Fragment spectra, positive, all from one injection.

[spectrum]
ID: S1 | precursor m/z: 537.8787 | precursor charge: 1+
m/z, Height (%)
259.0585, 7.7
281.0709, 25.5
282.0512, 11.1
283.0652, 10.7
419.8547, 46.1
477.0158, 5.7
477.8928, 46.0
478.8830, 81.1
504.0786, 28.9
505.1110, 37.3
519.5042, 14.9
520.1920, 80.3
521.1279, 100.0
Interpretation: Likely inorganic or metal-containing ion. This scan alone may not settle the call. tR 4764 s.

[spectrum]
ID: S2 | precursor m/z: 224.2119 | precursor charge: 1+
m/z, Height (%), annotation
98.0964, 6.4, C6H12N+ (loss of C7H14N2)
100.1119, 10.2, C6H14N+ (loss of C7H12N2)
110.0962, 6.1, C7H12N+ (loss of C6H14N2)
111.0803, 6.7, 
112.1118, 4.9, C7H14N+ (loss of C6H12N2)
124.1117, 7.6, C8H14N+ (loss of C5H12N2)
125.1071, 19.8, C7H13N2+ (loss of C6H13N)
126.1275, 4.4, C8H16N+ (loss of C5H10N2)
138.1272, 6.9, C9H16N+ (loss of C4H10N2)
153.1381, 5.0, C9H17N2+ (loss of C4H9N)
164.1064, 10.7, 
164.1431, 100.0, C11H18N+ (loss of C2H8N2)
165.1383, 10.8, C10H17N2+ (loss of C3H9N)
167.1538, 26.8, C10H19N2+ (loss of C3H7N)
181.1692, 8.0, C11H21N2+ (loss of C2H5N)
182.1168, 5.4, 
182.1535, 70.7, 
207.1481, 4.3, 
207.1852, 12.4, C13H23N2+ (loss of NH3)
Interpretation: Ion C13H26N3+, likely [M+H]+ of C13H25N3; structure open. tR 4766 s.
Possible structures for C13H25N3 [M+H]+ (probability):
- CC(C)C1N2CC3(C)CN1CC(C)(C2)C3N, p=0.11
- other, p=0.89

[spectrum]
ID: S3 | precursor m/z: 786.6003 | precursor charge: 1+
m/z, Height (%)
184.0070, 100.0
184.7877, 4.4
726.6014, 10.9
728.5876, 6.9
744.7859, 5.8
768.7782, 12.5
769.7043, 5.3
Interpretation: Tentative composition C44H85NO8P+. Likely class: Glycerophospholipids. tR 4786 s.

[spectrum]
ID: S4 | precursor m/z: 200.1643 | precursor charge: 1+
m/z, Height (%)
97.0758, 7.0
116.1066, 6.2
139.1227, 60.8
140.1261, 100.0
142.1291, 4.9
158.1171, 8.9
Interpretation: Tentative composition C11H22NO2+. This spectrum alone may not be enough to confirm it. tR 4793 s.

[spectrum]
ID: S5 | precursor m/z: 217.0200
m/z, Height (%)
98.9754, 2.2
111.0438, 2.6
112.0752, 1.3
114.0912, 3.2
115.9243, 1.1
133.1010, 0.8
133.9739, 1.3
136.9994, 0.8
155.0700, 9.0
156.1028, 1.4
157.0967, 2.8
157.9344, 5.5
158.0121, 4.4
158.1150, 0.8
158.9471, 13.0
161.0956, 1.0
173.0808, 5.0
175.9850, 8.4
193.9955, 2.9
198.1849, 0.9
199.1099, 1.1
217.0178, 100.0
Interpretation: No formula scored well. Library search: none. tR 4801 s.

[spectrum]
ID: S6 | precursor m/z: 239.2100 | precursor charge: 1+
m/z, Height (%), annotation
98.0963, 4.2, C6H12N+ (loss of C8H15NO)
116.9678, 6.5, 
117.9711, 2.2, 
124.1118, 7.0, C8H14N+ (loss of C6H13NO)
125.0959, 4.3, C8H13O+ (loss of C6H14N2)
126.1275, 1.6, C8H16N+ (loss of C6H11NO)
138.0001, 2.7, 
138.1273, 5.1, C9H16N+ (loss of C5H11NO)
139.1114, 5.1, C9H15O+ (loss of C5H12N2)
164.1431, 6.3, C11H18N+ (loss of C3H9NO)
178.1586, 2.7, C12H20N+ (loss of C2H7NO)
179.0266, 2.8, 
180.9946, 1.9, 
182.1535, 36.3, C11H20NO+ (loss of C3H7N)
196.0391, 4.9, 
196.1691, 11.1, C12H22NO+ (loss of C2H5N)
197.0404, 9.3, 
221.2007, 8.0, C14H25N2+ (loss of H2O)
222.1847, 13.1, C14H24NO+ (loss of NH3)
239.2112, 100.0, C14H27N2O+ (precursor)
Interpretation: Ion C14H27N2O+, likely [M+H]+ of C14H26N2O; structure open. tR 4806 s.

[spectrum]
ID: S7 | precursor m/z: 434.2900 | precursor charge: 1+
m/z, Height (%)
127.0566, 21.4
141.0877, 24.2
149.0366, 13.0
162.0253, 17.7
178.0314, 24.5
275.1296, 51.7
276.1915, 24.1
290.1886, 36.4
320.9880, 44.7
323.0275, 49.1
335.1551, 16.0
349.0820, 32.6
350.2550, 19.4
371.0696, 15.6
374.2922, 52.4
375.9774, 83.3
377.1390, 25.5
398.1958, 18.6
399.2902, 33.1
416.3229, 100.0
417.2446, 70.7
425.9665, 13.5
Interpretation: Tentative composition C25H40NO5+. Much of the strong signal is not assigned to this ion. tR 4809 s.

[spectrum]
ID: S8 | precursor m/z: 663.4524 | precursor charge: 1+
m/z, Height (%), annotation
439.2030, 11.6, C26H32O4P+
495.2646, 100.0, C30H40O4P+ (loss of C12H24)
551.3275, 78.0, C34H48O4P+ (loss of C8H16)
607.3895, 24.3, C38H56O4P+ (loss of C4H8)
Interpretation: Likely Tris(2,4-di-tert-butylphenyl)phosphate, CC(C)(C)c1ccc(OP(=O)(Oc2ccc(C(C)(C)C)cc2C(C)(C)C)Oc2ccc(C(C)(C)C)cc2C(C)(C)C)c(C(C)(C)C)c1 (C42H63O4P, [M+H]+). Likely class: Organic phosphoric acids and derivatives. tR 4814 s.
Possible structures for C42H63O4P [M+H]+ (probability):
- Tris(2,4-di-tert-butylphenyl)phosphate, CC(C)(C)c1ccc(OP(=O)(Oc2ccc(C(C)(C)C)cc2C(C)(C)C)Oc2ccc(C(C)(C)C)cc2C(C)(C)C)c(C(C)(C)C)c1, p=0.80
- tris(3,5-ditert-butylphenyl) phosphate, CC(C)(C)c1cc(OP(=O)(Oc2cc(C(C)(C)C)cc(C(C)(C)C)c2)Oc2cc(C(C)(C)C)cc(C(C)(C)C)c2)cc(C(C)(C)C)c1, p=0.04
- other, p=0.16

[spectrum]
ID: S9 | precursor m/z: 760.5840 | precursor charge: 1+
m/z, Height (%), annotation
183.9908, 100.0, C7H5O4P+•
281.0503, 7.1, 
282.9620, 4.8, 
504.2746, 5.0, 
505.1889, 9.2, 
524.6882, 4.7, 
700.4336, 5.9, 
702.8055, 6.3, 
742.6094, 13.0, 
743.5175, 7.8, 
Interpretation: Tentative composition C42H83NO8P+. This scan alone may not settle the call. tR 4825 s.

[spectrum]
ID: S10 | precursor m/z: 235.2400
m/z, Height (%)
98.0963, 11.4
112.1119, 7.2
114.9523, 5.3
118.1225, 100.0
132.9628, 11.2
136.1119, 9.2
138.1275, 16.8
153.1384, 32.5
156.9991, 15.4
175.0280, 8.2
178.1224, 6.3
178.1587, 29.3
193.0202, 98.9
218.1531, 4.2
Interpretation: Possibly a dimer of the ion at 118.1225. No formula scored well. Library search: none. tR 4825 s.

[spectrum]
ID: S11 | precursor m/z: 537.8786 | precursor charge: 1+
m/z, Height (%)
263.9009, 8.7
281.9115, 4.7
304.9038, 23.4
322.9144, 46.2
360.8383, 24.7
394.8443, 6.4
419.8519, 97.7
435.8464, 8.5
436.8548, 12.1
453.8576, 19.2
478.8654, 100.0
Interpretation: Likely inorganic or metal-containing ion. tR 4827 s.

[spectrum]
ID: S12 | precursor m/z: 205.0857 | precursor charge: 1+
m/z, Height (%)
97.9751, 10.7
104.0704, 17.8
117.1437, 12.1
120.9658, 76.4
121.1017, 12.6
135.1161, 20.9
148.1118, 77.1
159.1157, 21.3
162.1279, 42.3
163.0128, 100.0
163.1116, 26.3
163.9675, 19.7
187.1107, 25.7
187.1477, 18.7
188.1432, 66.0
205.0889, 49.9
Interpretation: Fragments with one fitting formula: 121.1017 C9H13+. No formula scored well. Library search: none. tR 4829 s.

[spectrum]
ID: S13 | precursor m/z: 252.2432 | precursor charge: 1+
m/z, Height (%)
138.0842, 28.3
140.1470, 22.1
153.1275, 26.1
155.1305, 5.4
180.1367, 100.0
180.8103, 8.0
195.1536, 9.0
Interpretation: The ion is C15H30N3+. This scan alone may not settle the call. Much of the strong signal is not assigned to this ion. tR 4830 s.

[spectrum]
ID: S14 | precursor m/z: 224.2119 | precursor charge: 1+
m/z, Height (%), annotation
98.0962, 8.8, C6H12N+ (loss of C7H14N2)
100.1118, 9.8, C6H14N+ (loss of C7H12N2)
110.0965, 6.5, C7H12N+ (loss of C6H14N2)
111.0802, 5.3, 
112.1117, 4.5, C7H14N+ (loss of C6H12N2)
122.0963, 4.4, C8H12N+ (loss of C5H14N2)
124.1118, 8.6, C8H14N+ (loss of C5H12N2)
125.1071, 24.6, C7H13N2+ (loss of C6H13N)
138.1272, 7.7, C9H16N+ (loss of C4H10N2)
152.1433, 4.7, C10H18N+ (loss of C3H8N2)
164.1067, 12.6, 
164.1431, 100.0, C11H18N+ (loss of C2H8N2)
165.1383, 13.4, C10H17N2+ (loss of C3H9N)
167.1538, 36.6, C10H19N2+ (loss of C3H7N)
181.1693, 12.3, C11H21N2+ (loss of C2H5N)
182.1169, 6.2, 
182.1535, 71.1, 
207.1848, 10.9, C13H23N2+ (loss of NH3)
Interpretation: Ion C13H26N3+, likely [M+H]+ of C13H25N3; structure open. tR 4832 s.
Possible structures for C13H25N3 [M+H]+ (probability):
- CC(C)C1N2CC3(C)CN1CC(C)(C2)C3N, p=0.11
- other, p=0.89

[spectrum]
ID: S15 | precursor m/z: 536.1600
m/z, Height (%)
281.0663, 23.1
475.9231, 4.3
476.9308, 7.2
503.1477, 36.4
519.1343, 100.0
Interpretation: Mass differences fit NH3 to 519.1343. Formula candidates: C22H29ClF2N3O8+ (66% of fragment height). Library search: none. tR 4837 s.

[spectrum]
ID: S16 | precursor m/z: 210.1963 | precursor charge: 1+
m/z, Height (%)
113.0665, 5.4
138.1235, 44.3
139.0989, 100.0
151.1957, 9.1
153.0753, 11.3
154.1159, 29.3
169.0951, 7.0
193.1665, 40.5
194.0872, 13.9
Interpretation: The ion is C12H24N3+. This scan alone may not settle the call. Much of the strong signal is not assigned to this ion. tR 4846 s.

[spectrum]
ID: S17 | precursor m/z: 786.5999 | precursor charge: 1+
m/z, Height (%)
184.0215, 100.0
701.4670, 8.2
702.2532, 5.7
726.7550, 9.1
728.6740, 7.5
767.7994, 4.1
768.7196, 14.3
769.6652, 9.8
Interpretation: Tentative composition C44H85NO8P+. tR 4850 s.

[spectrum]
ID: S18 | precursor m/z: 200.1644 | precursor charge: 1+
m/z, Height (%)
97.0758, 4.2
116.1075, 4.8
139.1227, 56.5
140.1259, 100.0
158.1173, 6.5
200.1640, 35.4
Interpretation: Tentative composition C11H22NO2+. This scan alone may not settle the call. tR 4866 s.

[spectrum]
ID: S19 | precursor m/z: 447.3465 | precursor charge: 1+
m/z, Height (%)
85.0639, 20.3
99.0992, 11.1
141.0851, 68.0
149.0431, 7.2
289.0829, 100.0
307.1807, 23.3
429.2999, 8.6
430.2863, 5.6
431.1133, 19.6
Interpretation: Tentative composition C28H47O4+. Much of the strong signal is not assigned to this ion. tR 4871 s.

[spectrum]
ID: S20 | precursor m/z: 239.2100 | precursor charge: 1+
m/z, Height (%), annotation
98.0964, 4.2, C6H12N+ (loss of C8H15NO)
116.9678, 6.3, 
117.9712, 2.4, 
124.1119, 7.9, C8H14N+ (loss of C6H13NO)
125.0960, 4.1, C8H13O+ (loss of C6H14N2)
126.1276, 1.4, C8H16N+ (loss of C6H11NO)
138.0002, 2.8, 
138.1275, 5.6, C9H16N+ (loss of C5H11NO)
139.1115, 5.3, C9H15O+ (loss of C5H12N2)
156.1381, 1.4, C9H18NO+ (loss of C5H9N)
164.1432, 6.6, C11H18N+ (loss of C3H9NO)
178.1587, 3.3, C12H20N+ (loss of C2H7NO)
179.0266, 2.8, 
180.9948, 2.1, 
182.1537, 34.3, C11H20NO+ (loss of C3H7N)
196.0392, 5.2, 
196.1693, 11.0, C12H22NO+ (loss of C2H5N)
197.0404, 9.4, 
221.2008, 8.5, C14H25N2+ (loss of H2O)
222.1848, 13.8, C14H24NO+ (loss of NH3)
239.2114, 100.0, C14H27N2O+ (precursor)
Interpretation: Ion C14H27N2O+, likely [M+H]+ of C14H26N2O; structure open. tR 4871 s.

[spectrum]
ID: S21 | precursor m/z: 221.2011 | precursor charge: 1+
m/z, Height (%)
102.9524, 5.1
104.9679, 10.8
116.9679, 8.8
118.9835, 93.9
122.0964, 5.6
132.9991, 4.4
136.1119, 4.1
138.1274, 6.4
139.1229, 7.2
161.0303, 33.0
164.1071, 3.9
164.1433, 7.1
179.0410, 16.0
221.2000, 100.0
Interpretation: The ion is C14H25N2+. Another ion of the same compound would help confirm this. tR 4873 s.

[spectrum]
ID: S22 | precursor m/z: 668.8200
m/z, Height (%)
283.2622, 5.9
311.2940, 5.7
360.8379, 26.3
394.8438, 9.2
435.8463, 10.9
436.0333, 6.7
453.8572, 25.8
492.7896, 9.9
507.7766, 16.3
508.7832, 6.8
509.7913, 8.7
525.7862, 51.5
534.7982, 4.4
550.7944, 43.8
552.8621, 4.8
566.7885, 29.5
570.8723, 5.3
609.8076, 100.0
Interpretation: Likely inorganic or metal-containing ion. tR 4874 s.

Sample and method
Organism or sample type: Homo sapiens
Instrument: LTQ Orbitrap Velos
Study design: Primary human airway epithelial cells were infected with icMERS-CoV or mock-infected and collected over a time course (0 to 48 h) for lipidomics. The design allows comparison of infected versus mock cells at matched time points.
Preparation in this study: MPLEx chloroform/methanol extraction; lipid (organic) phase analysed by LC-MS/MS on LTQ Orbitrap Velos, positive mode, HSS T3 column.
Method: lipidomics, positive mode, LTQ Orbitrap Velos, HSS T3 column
Material: primary human airway epithelial cells
Treatment: icMERS-CoV infection
Time: 0 h
Extract: MPLEx chloroform/methanol, organic phase
Title: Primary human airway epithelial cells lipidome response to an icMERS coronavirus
